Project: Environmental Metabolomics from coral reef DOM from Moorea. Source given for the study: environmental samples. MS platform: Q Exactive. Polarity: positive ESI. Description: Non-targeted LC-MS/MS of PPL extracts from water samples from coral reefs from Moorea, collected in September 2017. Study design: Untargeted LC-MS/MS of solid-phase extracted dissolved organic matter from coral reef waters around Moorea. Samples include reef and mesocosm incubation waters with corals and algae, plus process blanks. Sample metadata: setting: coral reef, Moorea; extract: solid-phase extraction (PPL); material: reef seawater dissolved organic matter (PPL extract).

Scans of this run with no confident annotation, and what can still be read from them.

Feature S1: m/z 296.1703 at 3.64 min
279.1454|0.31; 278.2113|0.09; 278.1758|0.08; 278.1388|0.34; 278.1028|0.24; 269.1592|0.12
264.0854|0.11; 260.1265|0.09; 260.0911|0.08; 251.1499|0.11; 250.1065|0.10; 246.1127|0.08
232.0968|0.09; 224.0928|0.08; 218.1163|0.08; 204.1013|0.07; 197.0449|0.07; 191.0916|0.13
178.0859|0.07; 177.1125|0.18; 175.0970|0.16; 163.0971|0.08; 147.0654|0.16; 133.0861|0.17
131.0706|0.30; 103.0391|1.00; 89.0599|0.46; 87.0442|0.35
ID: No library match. Formula: undetermined. Low-mass fragments fit 163.0971 C7H15O4+, 147.0654 C6H11O4+, 133.0861 C6H13O3+, 131.0706 C6H11O3+, 103.0391 C4H7O3+, 89.0599 C4H9O2+, 87.0442 C4H7O2+.

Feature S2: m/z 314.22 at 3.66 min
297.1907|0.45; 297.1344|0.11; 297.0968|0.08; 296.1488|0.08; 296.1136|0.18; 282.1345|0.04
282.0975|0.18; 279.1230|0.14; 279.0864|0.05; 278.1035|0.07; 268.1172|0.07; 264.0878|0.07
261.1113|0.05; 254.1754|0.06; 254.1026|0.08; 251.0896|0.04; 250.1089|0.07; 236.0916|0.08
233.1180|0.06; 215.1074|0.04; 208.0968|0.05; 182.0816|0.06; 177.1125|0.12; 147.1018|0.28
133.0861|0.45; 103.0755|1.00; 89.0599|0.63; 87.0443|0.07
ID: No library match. Formula: undetermined. Low-mass fragments fit 103.0755 C5H11O2+, 89.0599 C4H9O2+, 87.0443 C4H7O2+.

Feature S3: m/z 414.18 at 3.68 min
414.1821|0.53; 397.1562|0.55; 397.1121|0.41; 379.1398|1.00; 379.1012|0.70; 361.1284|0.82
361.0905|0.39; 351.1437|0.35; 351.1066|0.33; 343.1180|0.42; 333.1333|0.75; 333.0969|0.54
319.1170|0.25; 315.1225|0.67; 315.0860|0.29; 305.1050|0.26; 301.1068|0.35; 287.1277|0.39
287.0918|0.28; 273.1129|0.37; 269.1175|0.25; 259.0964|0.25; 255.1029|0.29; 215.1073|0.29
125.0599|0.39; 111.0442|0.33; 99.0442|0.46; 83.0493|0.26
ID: Likely metal adduct ion. Estimated probability 0.75.

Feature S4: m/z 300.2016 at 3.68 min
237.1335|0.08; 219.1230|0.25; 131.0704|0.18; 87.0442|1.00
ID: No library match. Formula: undetermined. Low-mass fragments fit 87.0442 C4H7O2+.

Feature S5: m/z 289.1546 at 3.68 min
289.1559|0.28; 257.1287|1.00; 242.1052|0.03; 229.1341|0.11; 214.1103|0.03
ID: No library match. Formula: undetermined.

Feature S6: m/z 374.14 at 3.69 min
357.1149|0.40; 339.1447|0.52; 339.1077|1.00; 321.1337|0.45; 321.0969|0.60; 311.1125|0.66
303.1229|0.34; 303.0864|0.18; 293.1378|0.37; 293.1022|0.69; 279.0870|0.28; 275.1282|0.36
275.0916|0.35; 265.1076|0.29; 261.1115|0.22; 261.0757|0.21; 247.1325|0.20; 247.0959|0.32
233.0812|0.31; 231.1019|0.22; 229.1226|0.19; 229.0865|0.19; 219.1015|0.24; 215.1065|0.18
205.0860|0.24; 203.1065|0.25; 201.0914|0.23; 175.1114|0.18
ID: Likely calcium adduct ion: CaC16H29NO4Cl+. Estimated probability 0.71.

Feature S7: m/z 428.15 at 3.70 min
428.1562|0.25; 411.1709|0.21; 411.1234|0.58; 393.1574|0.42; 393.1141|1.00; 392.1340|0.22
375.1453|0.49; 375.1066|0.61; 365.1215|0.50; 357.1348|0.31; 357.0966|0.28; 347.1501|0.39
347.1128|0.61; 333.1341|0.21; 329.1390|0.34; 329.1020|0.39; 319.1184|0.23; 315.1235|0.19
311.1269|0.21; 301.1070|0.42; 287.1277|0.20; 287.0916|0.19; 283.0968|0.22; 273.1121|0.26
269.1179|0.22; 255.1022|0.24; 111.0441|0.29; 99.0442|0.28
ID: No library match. Formula: undetermined. Low-mass fragments fit 111.0441 C6H7O2+, 99.0442 C5H7O2+.

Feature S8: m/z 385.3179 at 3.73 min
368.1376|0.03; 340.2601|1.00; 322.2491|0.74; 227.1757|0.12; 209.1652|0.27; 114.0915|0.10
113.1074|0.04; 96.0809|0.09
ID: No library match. Formula: undetermined. Low-mass fragments fit 114.0915 C6H12NO+, 96.0809 C6H10N+.

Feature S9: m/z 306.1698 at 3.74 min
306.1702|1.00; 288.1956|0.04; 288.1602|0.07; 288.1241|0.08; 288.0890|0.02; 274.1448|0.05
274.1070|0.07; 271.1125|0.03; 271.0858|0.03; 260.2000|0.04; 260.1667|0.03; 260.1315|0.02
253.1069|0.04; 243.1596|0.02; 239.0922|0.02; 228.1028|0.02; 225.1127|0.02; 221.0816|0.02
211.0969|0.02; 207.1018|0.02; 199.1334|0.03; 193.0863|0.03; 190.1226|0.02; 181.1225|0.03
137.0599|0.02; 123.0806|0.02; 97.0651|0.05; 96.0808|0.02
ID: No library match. Formula: undetermined. Low-mass fragments fit 137.0599 C8H9O2+, 123.0806 C8H11O+, 97.0651 C6H9O+, 96.0808 C6H10N+.

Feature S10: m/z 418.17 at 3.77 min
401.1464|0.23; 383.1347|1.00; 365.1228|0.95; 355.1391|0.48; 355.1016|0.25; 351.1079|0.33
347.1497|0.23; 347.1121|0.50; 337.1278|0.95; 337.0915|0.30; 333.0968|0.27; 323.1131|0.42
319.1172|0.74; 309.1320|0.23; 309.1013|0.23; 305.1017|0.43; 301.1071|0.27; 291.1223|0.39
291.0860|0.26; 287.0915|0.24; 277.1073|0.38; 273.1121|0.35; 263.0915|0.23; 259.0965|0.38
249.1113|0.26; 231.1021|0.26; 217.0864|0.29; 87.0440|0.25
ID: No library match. Formula: undetermined. Low-mass fragments fit 87.0440 C4H7O2+.

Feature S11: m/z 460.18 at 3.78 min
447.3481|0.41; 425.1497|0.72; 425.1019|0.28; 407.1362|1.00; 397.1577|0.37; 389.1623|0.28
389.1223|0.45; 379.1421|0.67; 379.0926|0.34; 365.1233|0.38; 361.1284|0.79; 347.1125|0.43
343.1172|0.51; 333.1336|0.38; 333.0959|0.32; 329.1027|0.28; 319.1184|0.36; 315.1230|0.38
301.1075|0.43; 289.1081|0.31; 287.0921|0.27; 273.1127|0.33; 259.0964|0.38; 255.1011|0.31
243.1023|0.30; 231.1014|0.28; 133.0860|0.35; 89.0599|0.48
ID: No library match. Formula: undetermined. Low-mass fragments fit 133.0860 C6H13O3+, 89.0599 C4H9O2+.

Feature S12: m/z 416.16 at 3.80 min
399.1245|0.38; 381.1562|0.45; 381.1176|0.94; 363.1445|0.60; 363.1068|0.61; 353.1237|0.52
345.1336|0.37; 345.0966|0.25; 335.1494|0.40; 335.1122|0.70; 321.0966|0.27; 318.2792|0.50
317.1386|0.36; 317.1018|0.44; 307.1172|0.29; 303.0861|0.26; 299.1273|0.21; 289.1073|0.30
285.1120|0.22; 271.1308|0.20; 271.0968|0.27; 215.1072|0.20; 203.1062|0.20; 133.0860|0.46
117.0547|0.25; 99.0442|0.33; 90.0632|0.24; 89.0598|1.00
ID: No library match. Formula: undetermined. Low-mass fragments fit 133.0860 C6H13O3+, 117.0547 C5H9O3+, 99.0442 C5H7O2+, 89.0598 C4H9O2+.

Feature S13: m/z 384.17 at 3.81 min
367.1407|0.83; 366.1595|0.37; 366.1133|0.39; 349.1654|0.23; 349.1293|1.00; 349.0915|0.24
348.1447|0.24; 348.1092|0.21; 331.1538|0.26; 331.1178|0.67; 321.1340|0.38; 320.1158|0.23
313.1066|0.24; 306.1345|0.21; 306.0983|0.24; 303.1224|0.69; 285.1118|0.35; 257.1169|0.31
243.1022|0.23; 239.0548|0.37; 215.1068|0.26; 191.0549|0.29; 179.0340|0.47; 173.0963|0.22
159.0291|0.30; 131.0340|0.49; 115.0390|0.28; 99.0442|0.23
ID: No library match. Formula: undetermined. Low-mass fragments fit 159.0291 C6H7O5+, 131.0340 C5H7O4+, 115.0390 C5H7O3+, 99.0442 C5H7O2+.

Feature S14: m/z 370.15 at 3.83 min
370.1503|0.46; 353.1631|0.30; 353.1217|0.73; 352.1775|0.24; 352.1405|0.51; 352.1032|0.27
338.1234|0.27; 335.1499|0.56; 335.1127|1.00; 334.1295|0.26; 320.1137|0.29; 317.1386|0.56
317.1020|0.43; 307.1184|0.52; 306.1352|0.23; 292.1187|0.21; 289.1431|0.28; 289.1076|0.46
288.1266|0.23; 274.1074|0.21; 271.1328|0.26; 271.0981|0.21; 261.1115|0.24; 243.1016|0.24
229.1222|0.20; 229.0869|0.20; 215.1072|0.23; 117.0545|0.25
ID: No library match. Formula: undetermined. Low-mass fragments fit 117.0545 C5H9O3+.

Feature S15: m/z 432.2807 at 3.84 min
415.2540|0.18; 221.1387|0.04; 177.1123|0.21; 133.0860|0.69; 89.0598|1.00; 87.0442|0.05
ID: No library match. Formula: undetermined. Low-mass fragments fit 133.0860 C6H13O3+, 89.0598 C4H9O2+.

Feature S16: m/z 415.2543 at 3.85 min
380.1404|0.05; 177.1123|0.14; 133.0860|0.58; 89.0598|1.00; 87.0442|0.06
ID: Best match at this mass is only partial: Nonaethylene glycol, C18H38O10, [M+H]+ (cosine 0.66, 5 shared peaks). Formula: undetermined. Low-mass fragments fit 133.0860 C6H13O3+, 89.0598 C4H9O2+, 87.0442 C4H7O2+.

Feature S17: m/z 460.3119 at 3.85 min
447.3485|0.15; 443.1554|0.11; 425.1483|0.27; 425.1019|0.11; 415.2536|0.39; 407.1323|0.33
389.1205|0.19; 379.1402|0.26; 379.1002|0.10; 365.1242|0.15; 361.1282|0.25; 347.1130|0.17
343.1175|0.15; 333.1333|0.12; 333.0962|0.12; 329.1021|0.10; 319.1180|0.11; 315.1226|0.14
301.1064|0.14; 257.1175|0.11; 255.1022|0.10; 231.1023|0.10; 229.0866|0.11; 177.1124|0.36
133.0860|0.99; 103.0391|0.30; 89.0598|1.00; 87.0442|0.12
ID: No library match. Formula: undetermined. Low-mass fragments fit 133.0860 C6H13O3+, 103.0391 C4H7O3+, 89.0598 C4H9O2+, 87.0442 C4H7O2+.

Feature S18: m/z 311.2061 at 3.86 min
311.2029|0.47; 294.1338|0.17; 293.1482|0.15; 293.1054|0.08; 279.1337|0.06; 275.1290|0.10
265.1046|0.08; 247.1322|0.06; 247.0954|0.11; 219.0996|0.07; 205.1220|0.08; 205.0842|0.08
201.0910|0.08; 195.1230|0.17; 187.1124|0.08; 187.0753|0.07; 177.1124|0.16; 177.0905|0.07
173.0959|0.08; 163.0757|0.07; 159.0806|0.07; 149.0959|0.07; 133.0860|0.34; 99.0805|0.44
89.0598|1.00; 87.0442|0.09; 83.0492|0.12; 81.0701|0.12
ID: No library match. Formula: undetermined. Low-mass fragments fit 133.0860 C6H13O3+, 99.0805 C6H11O+, 89.0598 C4H9O2+, 87.0442 C4H7O2+, 83.0492 C5H7O+, 81.0701 C6H9+.

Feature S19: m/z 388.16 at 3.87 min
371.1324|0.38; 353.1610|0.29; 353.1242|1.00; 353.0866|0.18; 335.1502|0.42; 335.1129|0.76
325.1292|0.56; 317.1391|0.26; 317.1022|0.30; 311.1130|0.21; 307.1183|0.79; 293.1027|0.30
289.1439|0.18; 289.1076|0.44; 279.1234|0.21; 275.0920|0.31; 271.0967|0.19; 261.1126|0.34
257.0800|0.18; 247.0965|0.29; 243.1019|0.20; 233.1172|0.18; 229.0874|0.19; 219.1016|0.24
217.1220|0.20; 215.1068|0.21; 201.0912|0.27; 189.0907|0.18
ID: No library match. Formula: undetermined.
